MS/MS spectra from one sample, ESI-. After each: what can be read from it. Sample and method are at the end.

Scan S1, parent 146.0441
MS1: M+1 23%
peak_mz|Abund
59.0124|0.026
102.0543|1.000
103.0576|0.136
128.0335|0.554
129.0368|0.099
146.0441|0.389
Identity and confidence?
Losses from the precursor: H2O to 128.0335, CO2 to 102.0543. Retention time: 8.1 min. Energy setting: 35.

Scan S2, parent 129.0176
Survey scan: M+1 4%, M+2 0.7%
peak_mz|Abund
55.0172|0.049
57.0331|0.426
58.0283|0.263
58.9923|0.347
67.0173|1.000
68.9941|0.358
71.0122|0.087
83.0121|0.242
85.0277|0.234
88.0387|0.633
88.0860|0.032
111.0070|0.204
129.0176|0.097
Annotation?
Losses from the precursor: H2O to 111.0070, CO2 to 85.0277, CH2O2 to 83.0121. Retention time: 8.1 min. Energy setting: 35.

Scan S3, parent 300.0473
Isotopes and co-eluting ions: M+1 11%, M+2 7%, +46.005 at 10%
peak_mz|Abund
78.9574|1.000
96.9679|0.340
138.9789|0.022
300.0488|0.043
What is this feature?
Ion formula C8H15NO9P-; adduct and structure open. This scan alone may not settle the call. Some main peaks are unassigned, so the spectrum may be mixed. Retention time: 8.1 min. Energy setting: 35.

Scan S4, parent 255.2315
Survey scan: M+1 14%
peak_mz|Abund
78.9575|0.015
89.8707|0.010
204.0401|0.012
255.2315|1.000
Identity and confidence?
Ion formula probably C16H31O2-. Retention time: 8.2 min. Energy setting: 35.

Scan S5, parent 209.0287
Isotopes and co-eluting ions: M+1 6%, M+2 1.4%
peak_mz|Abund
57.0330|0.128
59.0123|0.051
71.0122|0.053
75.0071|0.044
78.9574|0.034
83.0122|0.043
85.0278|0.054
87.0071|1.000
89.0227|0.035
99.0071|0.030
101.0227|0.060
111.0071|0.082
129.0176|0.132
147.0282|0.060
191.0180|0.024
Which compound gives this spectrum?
Ion formula probably C6H9O8-. Another ion of the same compound would help confirm this. Some main peaks are unassigned, so the spectrum may be mixed. Retention time: 8.2 min. Energy setting: 35.

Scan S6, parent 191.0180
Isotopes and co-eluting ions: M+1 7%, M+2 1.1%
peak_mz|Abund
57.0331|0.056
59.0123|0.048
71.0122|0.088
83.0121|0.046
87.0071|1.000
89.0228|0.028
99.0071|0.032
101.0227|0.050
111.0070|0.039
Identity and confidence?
Likely formula C6H8O7 ([M-H]-, ion C6H7O7-). Some main peaks are unassigned, so the spectrum may be mixed. Retention time: 8.2 min. Energy setting: 35.

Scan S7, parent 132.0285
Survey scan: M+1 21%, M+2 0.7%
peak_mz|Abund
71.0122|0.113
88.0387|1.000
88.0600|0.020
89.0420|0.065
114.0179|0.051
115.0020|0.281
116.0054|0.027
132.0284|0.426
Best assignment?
Losses from the precursor: NH3 to 115.0020, CO2 to 88.0387. Retention time: 8.3 min. Energy setting: 35.

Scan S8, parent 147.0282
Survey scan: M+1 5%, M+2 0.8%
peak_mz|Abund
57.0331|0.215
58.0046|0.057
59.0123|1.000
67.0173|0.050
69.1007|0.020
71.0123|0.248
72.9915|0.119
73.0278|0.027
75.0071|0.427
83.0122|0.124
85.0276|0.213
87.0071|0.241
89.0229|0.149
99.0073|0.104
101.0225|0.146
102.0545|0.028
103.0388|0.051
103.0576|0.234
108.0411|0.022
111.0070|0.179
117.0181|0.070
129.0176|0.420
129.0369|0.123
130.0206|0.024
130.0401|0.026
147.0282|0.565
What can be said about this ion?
Losses from the precursor: H2O to 129.0176, 2 H2O to 111.0070, CH2O2 to 101.0225, C2H4O2 to 87.0071. Retention time: 8.3 min. Energy setting: 35.

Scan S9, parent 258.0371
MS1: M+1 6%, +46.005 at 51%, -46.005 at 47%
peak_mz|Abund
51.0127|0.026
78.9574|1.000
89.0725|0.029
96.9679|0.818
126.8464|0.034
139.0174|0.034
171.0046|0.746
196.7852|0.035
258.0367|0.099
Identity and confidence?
Ion formula probably C6H13NO8P-. This scan alone may not settle the call. Some main peaks are unassigned, so the spectrum may be mixed. Retention time: 8.3 min. Energy setting: 35.

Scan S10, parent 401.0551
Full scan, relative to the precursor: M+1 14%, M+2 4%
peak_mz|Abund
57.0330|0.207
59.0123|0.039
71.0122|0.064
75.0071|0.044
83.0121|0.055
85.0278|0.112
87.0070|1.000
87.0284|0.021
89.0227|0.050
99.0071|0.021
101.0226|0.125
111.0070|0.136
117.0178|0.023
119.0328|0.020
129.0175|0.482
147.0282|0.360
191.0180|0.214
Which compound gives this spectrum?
Ion formula probably C12H17O15-. Another ion of the same compound would help confirm this. Some main peaks are unassigned, so the spectrum may be mixed. Retention time: 8.4 min. Energy setting: 35.

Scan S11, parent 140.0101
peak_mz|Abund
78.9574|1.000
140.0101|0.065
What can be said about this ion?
Ion formula probably C2H7NO4P-. This scan alone may not settle the call. Some main peaks are unassigned, so the spectrum may be mixed. Retention time: 8.5 min. Energy setting: 35.

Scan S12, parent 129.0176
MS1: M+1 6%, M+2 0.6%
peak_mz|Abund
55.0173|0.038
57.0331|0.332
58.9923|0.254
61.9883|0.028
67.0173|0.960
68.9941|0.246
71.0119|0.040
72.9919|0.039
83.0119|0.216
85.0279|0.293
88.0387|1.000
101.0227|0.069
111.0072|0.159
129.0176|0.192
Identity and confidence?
Losses from the precursor: H2O to 111.0072, CO2 to 85.0279, CH2O2 to 83.0119. Retention time: 8.5 min. Energy setting: 35.

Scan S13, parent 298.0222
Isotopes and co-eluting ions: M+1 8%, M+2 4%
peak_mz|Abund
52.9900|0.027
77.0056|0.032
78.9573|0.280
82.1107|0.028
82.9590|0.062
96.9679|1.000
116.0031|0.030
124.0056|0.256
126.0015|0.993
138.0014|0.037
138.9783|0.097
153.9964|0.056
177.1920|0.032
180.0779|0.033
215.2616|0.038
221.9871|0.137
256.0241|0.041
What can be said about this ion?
Likely inorganic or metal-containing ion. This scan alone may not settle the call. (p = 0.78). Retention time: 8.5 min. Energy setting: 35.

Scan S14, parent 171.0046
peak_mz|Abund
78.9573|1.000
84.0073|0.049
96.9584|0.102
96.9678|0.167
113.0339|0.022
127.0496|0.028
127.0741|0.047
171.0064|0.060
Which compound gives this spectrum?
Ion formula C3H8O6P-; adduct and structure open. Some main peaks are unassigned, so the spectrum may be mixed. The spectrum may be mixed. Retention time: 8.6 min. Energy setting: 35.

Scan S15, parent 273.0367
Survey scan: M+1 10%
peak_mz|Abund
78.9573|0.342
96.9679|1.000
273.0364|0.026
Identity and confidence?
Ion formula C7H14O9P-; adduct and structure open. This scan alone may not settle the call. Some main peaks are unassigned, so the spectrum may be mixed. Retention time: 8.6 min. Energy setting: 35.

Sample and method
Sample origin: Mus musculus
MS platform: Thermo Q Exactive Orbitrap
Preparation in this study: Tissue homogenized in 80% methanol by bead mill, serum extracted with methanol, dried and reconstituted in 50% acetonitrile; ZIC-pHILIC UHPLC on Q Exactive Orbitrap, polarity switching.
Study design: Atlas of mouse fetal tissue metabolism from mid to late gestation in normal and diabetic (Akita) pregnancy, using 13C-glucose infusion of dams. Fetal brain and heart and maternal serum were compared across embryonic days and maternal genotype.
Treatment: 13C-glucose infusion of dam for 3 hours
Health: normal pregnancy (euglycemic)
Material: fetal brain
Time: embryonic day 12
Genotype: wild type dam
Title: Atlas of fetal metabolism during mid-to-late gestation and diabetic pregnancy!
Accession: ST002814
